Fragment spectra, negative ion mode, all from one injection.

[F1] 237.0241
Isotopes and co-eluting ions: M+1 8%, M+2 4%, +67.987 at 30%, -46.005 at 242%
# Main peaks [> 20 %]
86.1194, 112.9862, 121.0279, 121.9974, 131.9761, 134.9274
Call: Composition C7H9O9-; not identified further. Another ion of the same compound would help confirm this. Some main peaks are unassigned, so the spectrum may be mixed. tR 5.2 min. Energy setting: 30.

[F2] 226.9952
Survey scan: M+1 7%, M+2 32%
# Main peaks [> 20 %]
99.0071 [C4H3O3-], 111.0071 [C5H3O3-], 112.9864 [C4HO4-], 129.0176 [C5H5O4- loss of CH3ClO3], 173.0075 [C6H5O6- loss of H3ClO]
# Other peaks [≤ 20 %]
57.0331 [C3H5O-], 71.0122 [C3H3O2-], 73.0279 [C3H5O2-], 83.0123 [C4H3O2-], 85.0278 [C4H5O2-], 142.9974 [C5H3O5- loss of CH5ClO2], 191.0181, 226.9947 [C6H8ClO7- (precursor)]
Call: Likely formula C6H9ClO7 ([M-H]-, ion C6H8ClO7-). tR 5.1 min. Energy setting: 30.
Candidates, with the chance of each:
O=C1OC(C(O)CO)C2(O)OC12O as [M+Cl]- 0.08
5-[(1S)-1,2-dihydroxyethyl]-4-hydroperoxyoxolane-2,3-dione, O=C1OC(C(O)CO)C(OO)C1=O as [M+Cl]- 0.07
5-[(1S)-1,2-dihydroxyethyl]-3,3-dihydroxyoxolane-2,4-dione, O=C1OC(C(O)CO)C(=O)C1(O)O as [M+Cl]- 0.06
O=C(O)C(O)C(O)C(Cl)C(O)C(=O)O as [M-H]- (in silico) 0.04
not listed 0.75

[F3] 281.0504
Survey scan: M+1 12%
# Main peaks [> 20 %]
89.0227 [C3H5O3-], 99.0072 [C4H3O3-], 111.0072 [C5H3O3-], 112.9863 [C4HO4-], 142.9970 [C5H3O5-]
# Other peaks [≤ 20 %]
66.9242, 71.0125 [C3H3O2-], 78.0963, 83.0125 [C4H3O2-], 85.0280 [C4H5O2-], 88.0388, 129.0182 [C5H5O4-], 173.0079 [C6H5O6-], 243.0630
Call: Best ion formula, uncertain: C9H13O10-. tR 5.1 min. Energy setting: 30.
Candidates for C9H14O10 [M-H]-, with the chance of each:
2,3,5-trihydroxy-4-(2-hydroxypropanoyloxy)hexanedioic acid, CC(O)C(=O)OC(C(O)C(=O)O)C(O)C(O)C(=O)O 0.06
O=C(O)CC(O)(CC(=O)OC(O)C(O)CO)C(=O)O 0.04
O=C(O)C(C(=O)O)C1(O)OC(CO)C(O)C(O)C1O (in silico) 0.03
not listed 0.87

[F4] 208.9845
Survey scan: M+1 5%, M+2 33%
# Main peaks [> 20 %]
112.9863 [C4HO4- loss of C2H5ClO2], 142.9970 [C5H3O5- loss of CH3ClO]
# Other peaks [≤ 20 %]
87.0071, 99.0072 [C4H3O3-], 165.0741, 173.0078 [C6H5O6- loss of HCl]
Call: [M+Cl]- of C6H6O6, probably Dehydroascorbic acid, O=C1OC(C(O)CO)C(=O)C1=O. tR 5.1 min. Energy setting: 30.
Candidates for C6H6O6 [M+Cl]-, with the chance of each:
Dehydroascorbic acid, O=C1OC(C(O)CO)C(=O)C1=O 0.79
not listed 0.21

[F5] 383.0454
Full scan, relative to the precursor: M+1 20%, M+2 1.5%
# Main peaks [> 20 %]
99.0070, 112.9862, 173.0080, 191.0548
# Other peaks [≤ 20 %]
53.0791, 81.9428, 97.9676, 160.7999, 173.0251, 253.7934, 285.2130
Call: Tentative formulas, best first: C16H15O9S- 0.19. tR 5.1 min. Energy setting: 30.

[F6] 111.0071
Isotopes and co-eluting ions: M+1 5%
# Main peaks [> 20 %]
55.0174 [C3H3O- loss of C2O2], 83.0122 [C4H3O2- loss of CO]
# Other peaks [≤ 20 %]
111.0071 [C5H3O3- (precursor)]
Call: Likely formula C5H4O3 ([M-H]-, ion C5H3O3-). This scan alone may not settle the call. tR 5.1 min. Energy setting: 30.

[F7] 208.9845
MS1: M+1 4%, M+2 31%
# Main peaks [> 20 %]
112.9864 [C4HO4- loss of C2H5ClO2], 142.9969 [C5H3O5- loss of CH3ClO], 173.0070 [C6H5O6- loss of HCl]
# Other peaks [≤ 20 %]
50.9949, 57.0097
Call: [M+Cl]- of C6H6O6, probably Dehydroascorbic acid, O=C1OC(C(O)CO)C(=O)C1=O. tR 5.0 min. Energy setting: 30.
Candidates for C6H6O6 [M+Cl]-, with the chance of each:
Dehydroascorbic acid, O=C1OC(C(O)CO)C(=O)C1=O 0.79
not listed 0.21

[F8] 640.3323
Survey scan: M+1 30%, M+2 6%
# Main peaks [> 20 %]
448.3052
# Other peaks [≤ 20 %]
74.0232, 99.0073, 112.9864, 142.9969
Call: Tentative formulas, best first: C32H50NO12- 0.37. Fragments with one fitting formula: 74.0232 C2H4NO2-. tR 5.0 min. Energy setting: 30.

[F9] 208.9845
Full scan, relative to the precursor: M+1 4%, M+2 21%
# Main peaks [> 20 %]
112.9862 [C4HO4- loss of C2H5ClO2], 142.9970 [C5H3O5- loss of CH3ClO], 173.0076 [C6H5O6- loss of HCl]
# Other peaks [≤ 20 %]
67.9461, 99.0074 [C4H3O3-], 108.9328
Call: [M+Cl]- of C6H6O6, probably Dehydroascorbic acid, O=C1OC(C(O)CO)C(=O)C1=O. tR 5.2 min. Energy setting: 30.
Candidates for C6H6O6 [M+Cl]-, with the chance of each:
Dehydroascorbic acid, O=C1OC(C(O)CO)C(=O)C1=O 0.80
not listed 0.20

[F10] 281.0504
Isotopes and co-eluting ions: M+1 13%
# Main peaks [> 20 %]
89.0227 [C3H5O3-], 99.0070 [C4H3O3-], 112.9865 [C4HO4-]
# Other peaks [≤ 20 %]
95.1201, 142.9969 [C5H3O5-], 173.0085 [C6H5O6-]
Call: Best ion formula, uncertain: C9H13O10-. Another ion of the same compound would help confirm this. tR 5.0 min. Energy setting: 30.

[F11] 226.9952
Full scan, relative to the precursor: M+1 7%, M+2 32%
# Main peaks [> 20 %]
99.0071 [C4H3O3-], 111.0072 [C5H3O3-], 112.9864 [C4HO4-], 129.0178 [C5H5O4- loss of CH3ClO3], 173.0077 [C6H5O6- loss of H3ClO]
# Other peaks [≤ 20 %]
57.0330 [C3H5O-], 71.0123 [C3H3O2-], 73.0279 [C3H5O2-], 83.0121 [C4H3O2-], 85.0278 [C4H5O2-], 142.9967 [C5H3O5- loss of CH5ClO2], 226.9946 [C6H8ClO7- (precursor)]
Call: Likely formula C6H9ClO7 ([M-H]-, ion C6H8ClO7-). tR 5.0 min. Energy setting: 30.
Candidates, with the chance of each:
O=C1OC(C(O)CO)C2(O)OC12O as [M+Cl]- 0.08
5-[(1S)-1,2-dihydroxyethyl]-4-hydroperoxyoxolane-2,3-dione, O=C1OC(C(O)CO)C(OO)C1=O as [M+Cl]- 0.07
5-[(1S)-1,2-dihydroxyethyl]-3,3-dihydroxyoxolane-2,4-dione, O=C1OC(C(O)CO)C(=O)C1(O)O as [M+Cl]- 0.06
O=C(O)C(O)C(O)C(Cl)C(O)C(=O)O as [M-H]- (in silico) 0.04
not listed 0.75

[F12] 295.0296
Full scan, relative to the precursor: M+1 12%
# Main peaks [> 20 %]
59.0122 [C2H3O2-], 103.0019 [C3H3O4-]
# Other peaks [≤ 20 %]
50.9784, 87.9139, 96.9588, 233.8287
Call: Likely formula C9H12O11 ([M-H]-, ion C9H11O11-). This scan alone may not settle the call. tR 5.1 min. Energy setting: 30.

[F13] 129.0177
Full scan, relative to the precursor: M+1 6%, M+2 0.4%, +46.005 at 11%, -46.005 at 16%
# Main peaks [> 20 %]
57.0332 [C3H5O- loss of C2O3], 67.0173 [C4H3O- loss of CH2O3]
# Other peaks [≤ 20 %]
115.9282, 129.0178 [C5H5O4- (precursor)]
Call: Composition C5H5O4-; not identified further. This scan alone may not settle the call. tR 5.2 min. Energy setting: 30.

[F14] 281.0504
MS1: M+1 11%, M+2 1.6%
# Main peaks [> 20 %]
71.0123 [C3H3O2-], 89.0228 [C3H5O3-], 99.0071 [C4H3O3-], 111.0074 [C5H3O3-], 112.9862 [C4HO4-], 142.9972 [C5H3O5-]
# Other peaks [≤ 20 %]
57.0328 [C3H5O-], 91.9842, 129.0175 [C5H5O4-], 173.0085 [C6H5O6-]
Call: Best ion formula, uncertain: C9H13O10-. tR 5.2 min. Energy setting: 30.
Candidates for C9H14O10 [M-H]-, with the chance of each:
2,3,5-trihydroxy-4-(2-hydroxypropanoyloxy)hexanedioic acid, CC(O)C(=O)OC(C(O)C(=O)O)C(O)C(O)C(=O)O 0.06
O=C(O)CC(O)(CC(=O)OC(O)C(O)CO)C(=O)O 0.04
O=C(O)C(C(=O)O)C1(O)OC(CO)C(O)C(O)C1O (in silico) 0.03
not listed 0.87

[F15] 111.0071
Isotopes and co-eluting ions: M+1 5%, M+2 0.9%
# Main peaks [> 20 %]
55.0174 [C3H3O- loss of C2O2], 83.0122 [C4H3O2- loss of CO]
# Other peaks [≤ 20 %]
111.0071 [C5H3O3- (precursor)]
Call: Likely formula C5H4O3 ([M-H]-, ion C5H3O3-). This scan alone may not settle the call. tR 5.2 min. Energy setting: 30.
Candidates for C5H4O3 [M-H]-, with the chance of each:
3-hydroxy-2H-pyran-2-one, O=c1occcc1O 0.14
3-Hydroxy-4H-pyran-4-one, O=c1ccocc1O 0.06
not listed 0.80

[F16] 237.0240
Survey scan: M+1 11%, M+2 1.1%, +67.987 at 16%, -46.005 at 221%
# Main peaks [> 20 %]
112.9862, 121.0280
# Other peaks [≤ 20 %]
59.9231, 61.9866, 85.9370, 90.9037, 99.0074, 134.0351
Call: Composition C7H9O9-; not identified further. Another ion of the same compound would help confirm this. Some main peaks are unassigned, so the spectrum may be mixed. tR 5.0 min. Energy setting: 30.

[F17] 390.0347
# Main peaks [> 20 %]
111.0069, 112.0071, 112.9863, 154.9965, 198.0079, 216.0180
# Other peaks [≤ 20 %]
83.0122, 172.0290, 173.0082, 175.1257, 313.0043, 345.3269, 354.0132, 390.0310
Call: Precursor loses 2 H2O to 354.0132. tR 5.1 min. Energy setting: 30.

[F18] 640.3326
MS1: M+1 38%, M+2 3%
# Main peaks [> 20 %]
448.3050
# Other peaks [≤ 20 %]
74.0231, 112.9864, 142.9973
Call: Tentative formulas, best first: C32H50NO12- 0.28. Fragments with one fitting formula: 74.0231 C2H4NO2-. tR 5.1 min. Energy setting: 30.

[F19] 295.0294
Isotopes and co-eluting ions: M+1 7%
# Main peaks [> 20 %]
59.0122 [C2H3O2-], 103.0020 [C3H3O4-], 111.0075 [C5H3O3-]
# Other peaks [≤ 20 %]
109.9352, 148.8148
Call: Best ion formula, uncertain: C9H11O11-. tR 4.9 min. Energy setting: 30.
Candidates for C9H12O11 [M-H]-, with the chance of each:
O=COC1OC(OC(C(=O)O)C(=O)O)C(O)C(O)C1O 0.35
not listed 0.65

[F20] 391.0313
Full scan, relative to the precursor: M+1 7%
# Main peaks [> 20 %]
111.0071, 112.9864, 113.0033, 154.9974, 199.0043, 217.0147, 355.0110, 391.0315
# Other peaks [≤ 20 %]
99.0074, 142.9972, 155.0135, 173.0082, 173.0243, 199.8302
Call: Precursor loses 2 H2O to 355.0110. Fragments with one fitting formula: 142.9972 C5H3O5-. tR 5.0 min. Energy setting: 30.

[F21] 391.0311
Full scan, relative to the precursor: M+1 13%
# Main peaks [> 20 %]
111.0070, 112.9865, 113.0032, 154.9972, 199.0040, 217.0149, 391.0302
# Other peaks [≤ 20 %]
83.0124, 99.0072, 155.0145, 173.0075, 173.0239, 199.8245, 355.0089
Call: Precursor loses 2 H2O to 355.0089. tR 5.1 min. Energy setting: 30.

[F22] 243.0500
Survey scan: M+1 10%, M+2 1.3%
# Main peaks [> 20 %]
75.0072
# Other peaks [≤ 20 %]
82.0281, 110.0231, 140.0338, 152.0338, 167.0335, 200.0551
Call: Tentative formulas, best first: C11H7N4O3- 0.17. Fragments with one fitting formula: 75.0072 C2H3O3-. tR 5.1 min. Energy setting: 30.

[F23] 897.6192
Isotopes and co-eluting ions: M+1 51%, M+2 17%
# Main peaks [> 20 %]
448.3050 [C26H42NO5-]
# Other peaks [≤ 20 %]
74.0231 [C2H4NO2-]
Call: Best ion formula, uncertain: C52H85N2O10-. tR 4.9 min. Energy setting: 30.

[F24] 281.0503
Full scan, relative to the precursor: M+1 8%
# Main peaks [> 20 %]
71.0125 [C3H3O2-], 89.0226 [C3H5O3-], 99.0074 [C4H3O3-], 111.0074 [C5H3O3-], 112.9862 [C4HO4-], 142.9974 [C5H3O5-], 173.0082 [C6H5O6-]
# Other peaks [≤ 20 %]
80.9393, 129.0175 [C5H5O4-], 206.8560, 241.2308
Call: Best ion formula, uncertain: C9H13O10-. tR 5.0 min. Energy setting: 30.
Candidates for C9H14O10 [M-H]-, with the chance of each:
2,3,5-trihydroxy-4-(2-hydroxypropanoyloxy)hexanedioic acid, CC(O)C(=O)OC(C(O)C(=O)O)C(O)C(O)C(=O)O 0.06
O=C(O)CC(O)(CC(=O)OC(O)C(O)CO)C(=O)O 0.04
O=C(O)C(C(=O)O)C1(O)OC(CO)C(O)C(O)C1O (in silico) 0.03
not listed 0.87

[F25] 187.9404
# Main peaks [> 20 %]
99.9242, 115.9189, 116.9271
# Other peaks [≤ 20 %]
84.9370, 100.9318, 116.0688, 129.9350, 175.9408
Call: Reads as inorganic or metal-containing ion. tR 4.9 min. Energy setting: 30.

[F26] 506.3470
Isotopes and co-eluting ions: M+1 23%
# Main peaks [> 20 %]
506.3470 [C29H48NO6- (precursor)]
# Other peaks [≤ 20 %]
66.0876, 74.0233 [C2H4NO2-], 167.8457, 353.2656 [C21H37O4-]
Call: Best ion formula, uncertain: C29H48NO6-. tR 5.2 min. Energy setting: 30.

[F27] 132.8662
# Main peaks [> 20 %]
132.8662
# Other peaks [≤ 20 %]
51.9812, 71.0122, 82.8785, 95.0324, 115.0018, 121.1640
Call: No confident match or formula. tR 5.1 min. Energy setting: 30.

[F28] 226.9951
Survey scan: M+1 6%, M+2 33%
# Main peaks [> 20 %]
99.0071 [C4H3O3-], 111.0071 [C5H3O3-], 112.9864 [C4HO4-], 129.0176 [C5H5O4- loss of CH3ClO3], 173.0075 [C6H5O6- loss of H3ClO]
# Other peaks [≤ 20 %]
57.0330 [C3H5O-], 71.0122 [C3H3O2-], 73.0279 [C3H5O2-], 83.0123 [C4H3O2-], 85.0278 [C4H5O2-], 87.0071, 142.9970 [C5H3O5- loss of CH5ClO2], 191.0190, 226.9949 [C6H8ClO7- (precursor)]
Call: Likely formula C6H9ClO7 ([M-H]-, ion C6H8ClO7-). tR 5.2 min. Energy setting: 30.
Candidates, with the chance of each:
O=C1OC(C(O)CO)C2(O)OC12O as [M+Cl]- 0.08
5-[(1S)-1,2-dihydroxyethyl]-4-hydroperoxyoxolane-2,3-dione, O=C1OC(C(O)CO)C(OO)C1=O as [M+Cl]- 0.07
5-[(1S)-1,2-dihydroxyethyl]-3,3-dihydroxyoxolane-2,4-dione, O=C1OC(C(O)CO)C(=O)C1(O)O as [M+Cl]- 0.06
O=C(O)C(O)C(O)C(Cl)C(O)C(=O)O as [M-H]- (in silico) 0.04
not listed 0.75

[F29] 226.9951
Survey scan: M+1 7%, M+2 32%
# Main peaks [> 20 %]
99.0071 [C4H3O3-], 111.0072 [C5H3O3-], 112.9864 [C4HO4-], 129.0177 [C5H5O4- loss of CH3ClO3], 173.0076 [C6H5O6- loss of H3ClO]
# Other peaks [≤ 20 %]
57.0330 [C3H5O-], 68.9966, 71.0123 [C3H3O2-], 73.0281 [C3H5O2-], 83.0122 [C4H3O2-], 85.0279 [C4H5O2-], 101.0228, 142.9969 [C5H3O5- loss of CH5ClO2], 226.9958 [C6H8ClO7- (precursor)]
Call: Likely formula C6H9ClO7 ([M-H]-, ion C6H8ClO7-). tR 5.0 min. Energy setting: 30.
Candidates, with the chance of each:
O=C1OC(C(O)CO)C2(O)OC12O as [M+Cl]- 0.08
5-[(1S)-1,2-dihydroxyethyl]-4-hydroperoxyoxolane-2,3-dione, O=C1OC(C(O)CO)C(OO)C1=O as [M+Cl]- 0.07
5-[(1S)-1,2-dihydroxyethyl]-3,3-dihydroxyoxolane-2,4-dione, O=C1OC(C(O)CO)C(=O)C1(O)O as [M+Cl]- 0.06
O=C(O)C(O)C(O)C(Cl)C(O)C(=O)O as [M-H]- (in silico) 0.04
not listed 0.75

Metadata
Organism or sample type: Homo sapiens
Mass spectrometer: Thermo Q Exactive Plus Orbitrap
Sample metadata: method: HILIC, negative mode; material: jejunum lumen supernatant; time: time point 7; factor: Time point 7
Project: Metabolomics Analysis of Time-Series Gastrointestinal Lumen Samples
